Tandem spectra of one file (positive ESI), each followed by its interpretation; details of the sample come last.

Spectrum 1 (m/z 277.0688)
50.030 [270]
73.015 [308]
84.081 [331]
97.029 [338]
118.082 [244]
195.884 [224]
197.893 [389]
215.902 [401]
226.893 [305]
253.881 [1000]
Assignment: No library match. Formula: undetermined. Low-mass fragments fit 97.029 C5H5O2+, 84.081 C5H10N+. Possible markers: 84.081 (lysine or pipecolate immonium). CE 30.

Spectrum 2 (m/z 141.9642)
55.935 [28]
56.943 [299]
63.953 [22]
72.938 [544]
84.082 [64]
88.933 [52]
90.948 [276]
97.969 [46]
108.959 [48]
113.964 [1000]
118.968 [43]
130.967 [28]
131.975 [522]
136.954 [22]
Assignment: Likely inorganic or metal-containing ion. CE 30.

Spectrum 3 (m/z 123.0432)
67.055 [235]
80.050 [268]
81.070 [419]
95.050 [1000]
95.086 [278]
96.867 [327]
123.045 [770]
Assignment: C7H7O2+; most likely C7H6O2 as [M+H]+. No structure assigned. CE 30.

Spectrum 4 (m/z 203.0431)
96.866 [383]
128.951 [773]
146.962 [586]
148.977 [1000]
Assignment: Likely inorganic or metal-containing ion. CE 30.

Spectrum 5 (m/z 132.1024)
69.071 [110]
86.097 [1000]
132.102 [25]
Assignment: [M+H]+ of C6H13NO2; a weak lead is Isoleucine, CCC(C)C(N)C(=O)O or something close to it. CE 30.
Fragment ions: m/z 69.071 C5H9+ loss of CH5NO2; m/z 86.097 C5H12N+ loss of CH2O2; m/z 132.102 C6H14NO2+ (precursor)
Chance of each structure for C6H13NO2 [M+H]+: Isoleucine, CCC(C)C(N)C(=O)O (53%); Leucine, CC(C)CC(N)C(=O)O (9%); Norleucine, CCCCC(N)C(=O)O (3%); none of these (35%)

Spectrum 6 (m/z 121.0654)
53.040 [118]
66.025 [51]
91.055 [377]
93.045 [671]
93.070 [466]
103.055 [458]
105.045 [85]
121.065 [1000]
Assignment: The ion is C8H9O+. CE 30.
Fragment ions: m/z 53.040 C4H5+ loss of C4H4O; m/z 91.055 C7H7+ loss of CH2O; m/z 93.070 C7H9+ loss of CO; m/z 103.055 C8H7+ loss of H2O; m/z 121.065 C8H9O+ (precursor)

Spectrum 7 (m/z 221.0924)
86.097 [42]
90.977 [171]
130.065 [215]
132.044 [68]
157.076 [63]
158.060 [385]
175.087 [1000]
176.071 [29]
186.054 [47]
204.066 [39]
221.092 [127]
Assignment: Tentatively Oxindolylalanine, NC(CC1C(=O)Nc2ccccc21)C(=O)O (C11H12N2O3, [M+H]+). Class: Indoles and derivatives. CE 30.
Fragment ions: m/z 130.065 C9H8N+ loss of C2H5NO3; m/z 132.044 C8H6NO+ loss of C3H7NO2; m/z 157.076 C10H9N2+ loss of CH2O2 + H2O; m/z 158.060 C10H8NO+ loss of CH5NO2; m/z 175.087 C10H11N2O+ loss of CH2O2; m/z 221.092 C11H13N2O3+ (precursor)
Chance of each structure for C11H12N2O3 [M+H]+: Oxindolylalanine, NC(CC1C(=O)Nc2ccccc21)C(=O)O (64%); O=C(O)C1CC2c3ccccc3NOC2N1 (4%); 2-(3-amino-2-oxo-3,4-dihydro-1H-quinolin-4-yl)acetic acid, NC1C(=O)Nc2ccccc2C1CC(=O)O (4%); O=C(O)C1CC2(O)c3ccccc3NC2N1 (3%); none of these (25%)

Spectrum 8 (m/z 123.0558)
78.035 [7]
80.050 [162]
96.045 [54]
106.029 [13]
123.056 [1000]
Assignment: [M+H]+ of C6H6N2O, probably Nicotinamide, NC(=O)c1cccnc1. Class: Pyridines and derivatives. CE 30.
Fragment ions: m/z 78.035 C5H4N+ loss of CH3NO; m/z 80.050 C5H6N+ loss of HNCO; m/z 96.045 C5H6NO+ loss of HCN; m/z 106.029 C6H4NO+ loss of NH3; m/z 123.056 C6H7N2O+ (precursor)
Chance of each structure for C6H6N2O [M+H]+: Nicotinamide, NC(=O)c1cccnc1 (89%); none of these (11%)

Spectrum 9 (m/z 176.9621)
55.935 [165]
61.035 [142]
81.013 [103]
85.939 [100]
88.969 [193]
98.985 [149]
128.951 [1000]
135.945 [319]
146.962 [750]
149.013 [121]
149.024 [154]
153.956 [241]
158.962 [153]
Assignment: Likely inorganic or metal-containing ion. CE 30.

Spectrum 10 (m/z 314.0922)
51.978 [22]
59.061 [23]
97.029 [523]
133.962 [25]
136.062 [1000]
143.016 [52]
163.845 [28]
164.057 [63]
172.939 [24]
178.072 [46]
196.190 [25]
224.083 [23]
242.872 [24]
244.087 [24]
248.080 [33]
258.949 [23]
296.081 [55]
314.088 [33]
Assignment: [M+H]+ of C11H15N5O4S, probably 5'-Deoxy-5'-(methylsulfinyl)adenosine, C[S+]([O-])CC1OC(n2cnc3c(N)ncnc32)C(O)C1O. Class: 5'-deoxyribonucleosides. CE 30.
Fragment ions: m/z 97.029 C5H5O2+; m/z 143.016 C6H7O2S+ loss of C5H9N5O2; m/z 164.057 C6H6N5O+ loss of C5H10O3S; m/z 178.072 C7H8N5O+ loss of C4H8O3S
Chance of each structure for C11H15N5O4S [M+H]+: 5'-Deoxy-5'-(methylsulfinyl)adenosine, C[S+]([O-])CC1OC(n2cnc3c(N)ncnc32)C(O)C1O (71%); none of these (29%)

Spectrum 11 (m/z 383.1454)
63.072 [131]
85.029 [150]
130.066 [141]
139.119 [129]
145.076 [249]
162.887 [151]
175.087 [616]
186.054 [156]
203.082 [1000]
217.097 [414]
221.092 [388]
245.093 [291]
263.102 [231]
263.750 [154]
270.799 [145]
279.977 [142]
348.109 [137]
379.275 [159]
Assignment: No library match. Formula: undetermined. Losses from the precursor: H2O + NH3 to 348.109, C6H10O5 to 221.092, C6H12O6 to 203.082. Low-mass fragments fit 145.076 C9H9N2+, 130.066 C9H8N+, 85.029 C4H5O2+. CE 30.

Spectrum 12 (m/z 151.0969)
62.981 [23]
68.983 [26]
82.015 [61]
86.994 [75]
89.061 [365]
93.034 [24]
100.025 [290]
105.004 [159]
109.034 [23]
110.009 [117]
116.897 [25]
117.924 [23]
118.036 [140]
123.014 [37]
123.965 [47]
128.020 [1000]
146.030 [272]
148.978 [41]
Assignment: The ion is C6H15O4+. Much of the strong signal is not assigned to this ion. CE 30.

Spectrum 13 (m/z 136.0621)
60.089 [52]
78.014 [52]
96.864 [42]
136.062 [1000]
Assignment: Ion formula probably C5H6N5+. CE 30.

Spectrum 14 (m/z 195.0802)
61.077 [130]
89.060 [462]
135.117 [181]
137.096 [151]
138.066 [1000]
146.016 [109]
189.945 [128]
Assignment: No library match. Formula: undetermined. Low-mass fragments fit 89.060 C4H9O2+, 61.077 C2H9N2+. Possible markers: 89.060 (polyethylene glycol unit). CE 30.

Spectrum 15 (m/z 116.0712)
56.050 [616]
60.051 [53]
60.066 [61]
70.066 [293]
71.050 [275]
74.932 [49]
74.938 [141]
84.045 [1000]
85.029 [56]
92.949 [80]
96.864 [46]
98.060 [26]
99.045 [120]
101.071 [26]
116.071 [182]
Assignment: C5H10NO2+; most likely C5H9NO2 as [M+H]+. No structure assigned. CE 30.
Fragment ions: m/z 56.050 C3H6N+ loss of C2H4O2; m/z 70.066 C4H8N+ loss of CH2O2; m/z 71.050 C4H7O+ loss of CH3NO; m/z 84.045 C4H6NO+ loss of CH4O; m/z 85.029 C4H5O2+ loss of CH5N; m/z 99.045 C5H7O2+ loss of NH3; m/z 116.071 C5H10NO2+ (precursor)

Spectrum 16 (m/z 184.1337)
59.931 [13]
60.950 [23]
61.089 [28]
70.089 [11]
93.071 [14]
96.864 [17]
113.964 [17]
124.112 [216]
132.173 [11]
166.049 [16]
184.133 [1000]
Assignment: C10H18NO2+; most likely C10H17NO2 as [M+H]+. No structure assigned. CE 30.
Fragment ions: m/z 93.071 C7H9+ loss of C3H9NO2; m/z 124.112 C8H14N+ loss of C2H4O2; m/z 184.133 C10H18NO2+ (precursor)
Chance of each structure for C10H17NO2 [M+H]+: O-acetyltropine, CC(=O)OC1CC2CCC(C1)N2C (20%); (8-methyl-8-azabicyclo[3.2.1]octan-2-yl) acetate, CC(=O)OC1CCC2CCC1N2C (10%); [(3R)-6-methyl-6-azabicyclo[3.2.1]octan-3-yl] acetate, CC(=O)OC1CC2CC(C1)N(C)C2 (5%); (8-methyl-8-azabicyclo[3.2.1]octan-6-yl) acetate, CC(=O)OC1CC2CCCC1N2C (4%); none of these (61%)

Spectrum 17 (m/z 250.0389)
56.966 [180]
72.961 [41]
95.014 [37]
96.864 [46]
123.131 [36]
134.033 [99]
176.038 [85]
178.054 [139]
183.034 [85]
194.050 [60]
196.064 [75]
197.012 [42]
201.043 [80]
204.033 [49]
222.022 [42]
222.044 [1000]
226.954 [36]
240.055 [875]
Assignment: Probably not a sample metabolite as such: calcium adduct ion, CaC10H12NO4+. CE 30.

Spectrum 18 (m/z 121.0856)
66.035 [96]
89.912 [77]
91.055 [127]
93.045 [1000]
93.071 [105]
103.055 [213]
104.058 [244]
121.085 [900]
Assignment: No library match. Formula: undetermined. Losses from the precursor: NH3 to 104.058. CE 30.

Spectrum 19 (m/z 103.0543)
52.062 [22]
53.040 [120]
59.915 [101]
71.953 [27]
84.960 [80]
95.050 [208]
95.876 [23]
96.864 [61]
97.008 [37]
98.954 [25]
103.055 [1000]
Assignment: Ion formula probably C8H7+. This ion alone may not settle the call. CE 30.

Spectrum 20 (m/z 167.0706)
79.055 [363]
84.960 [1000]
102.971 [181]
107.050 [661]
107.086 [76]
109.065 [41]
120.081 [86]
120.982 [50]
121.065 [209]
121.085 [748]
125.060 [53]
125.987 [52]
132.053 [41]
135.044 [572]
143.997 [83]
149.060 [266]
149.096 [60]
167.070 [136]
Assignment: The ion is C9H11O3+. CE 30.
Fragment ions: m/z 79.055 C6H7+ loss of C3H4O3; m/z 107.050 C7H7O+ loss of C2H4O2; m/z 109.065 C7H9O+ loss of C2H2O2; m/z 121.065 C8H9O+ loss of CH2O2; m/z 125.060 C7H9O2+ loss of C2H2O; m/z 135.044 C8H7O2+ loss of CH4O; m/z 149.060 C9H9O2+ loss of H2O; m/z 167.070 C9H11O3+ (precursor)

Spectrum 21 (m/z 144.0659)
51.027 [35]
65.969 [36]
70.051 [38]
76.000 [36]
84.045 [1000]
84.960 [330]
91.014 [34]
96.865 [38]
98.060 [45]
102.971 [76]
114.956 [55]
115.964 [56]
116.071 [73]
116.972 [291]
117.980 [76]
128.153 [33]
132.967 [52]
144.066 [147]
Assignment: Ion formula probably C6H10NO3+. The call may need more than this one scan. CE 30.
Fragment ions: m/z 84.045 C4H6NO+ loss of C2H4O2; m/z 98.060 C5H8NO+ loss of CH2O2; m/z 116.071 C5H10NO2+ loss of CO; m/z 144.066 C6H10NO3+ (precursor)
Chance of each structure: Methyl L-pyroglutamate, COC(=O)C1CCC(O)=N1 as [M+H]+ (27%); Glutamic acid gamma methyl ester, COC(=O)CCC(N)C(=O)O as [M+H-H2O]+ (3%); methyl glutamate, COC(=O)C(N)CCC(=O)O as [M+H-H2O]+ (3%); none of these (67%)

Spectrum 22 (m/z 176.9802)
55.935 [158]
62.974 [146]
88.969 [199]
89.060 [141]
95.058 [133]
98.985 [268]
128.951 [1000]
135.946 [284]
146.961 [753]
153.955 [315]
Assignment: Likely inorganic or metal-containing ion. CE 30.

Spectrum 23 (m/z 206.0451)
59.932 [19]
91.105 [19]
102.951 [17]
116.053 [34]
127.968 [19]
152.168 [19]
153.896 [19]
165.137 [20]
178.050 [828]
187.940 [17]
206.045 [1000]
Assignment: Tentatively xanthurenic acid, O=C(O)c1cc(O)c2cccc(O)c2n1 (C10H7NO4, [M+H]+). CE 30.
Fragment ions: m/z 178.050 C9H8NO3+ loss of CO; m/z 206.045 C10H8NO4+ (precursor)
Chance of each structure for C10H7NO4 [M+H]+: xanthurenic acid, O=C(O)c1cc(O)c2cccc(O)c2n1 (53%); none of these (47%)

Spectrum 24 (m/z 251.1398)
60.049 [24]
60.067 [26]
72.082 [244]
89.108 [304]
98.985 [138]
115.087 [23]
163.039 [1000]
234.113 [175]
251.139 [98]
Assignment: Tentatively Caffeoyl putrescin, NCCCCNC(=O)C=Cc1ccc(O)c(O)c1 (C13H18N2O3, [M+H]+). Class: Cinnamic acids and derivatives. CE 30.
Fragment ions: m/z 72.082 C4H10N+ loss of C9H9NO3; m/z 89.108 C4H13N2+ loss of C9H6O3; m/z 163.039 C9H7O3+ loss of C4H12N2; m/z 251.139 C13H19N2O3+ (precursor)
Chance of each structure for C13H18N2O3 [M+H]+: Caffeoyl putrescin, NCCCCNC(=O)C=Cc1ccc(O)c(O)c1 (68%); 4,4-diamino-1-(3,4-dihydroxyphenyl)hept-1-en-3-one, CCCC(N)(N)C(=O)C=Cc1ccc(O)c(O)c1 (4%); none of these (28%)

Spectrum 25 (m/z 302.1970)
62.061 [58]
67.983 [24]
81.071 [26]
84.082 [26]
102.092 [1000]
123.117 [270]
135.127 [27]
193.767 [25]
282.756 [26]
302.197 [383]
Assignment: Tentatively CC1(C)CC(OC(=O)CCC(=O)O)CC(C)(C)N1CCO (C15H27NO5, [M+H]+). CE 30.
Fragment ions: m/z 62.061 C2H8NO+; m/z 102.092 C5H12NO+; m/z 123.117 C9H15+ loss of C6H13NO5; m/z 302.197 C15H28NO5+ (precursor)
Chance of each structure for C15H27NO5 [M+H]+: CC1(C)CC(OC(=O)CCC(=O)O)CC(C)(C)N1CCO (64%); CC1(C)CC(O)CC(C)(C)N1CCOC(=O)CCC(=O)O (5%); CCON1C(C)(C)CC(OC(=O)CCC(=O)O)CC1(C)C (4%); CC(O)N1C(C)(C)CC(OC(=O)CCC(=O)O)CC1(C)C (3%); none of these (24%)
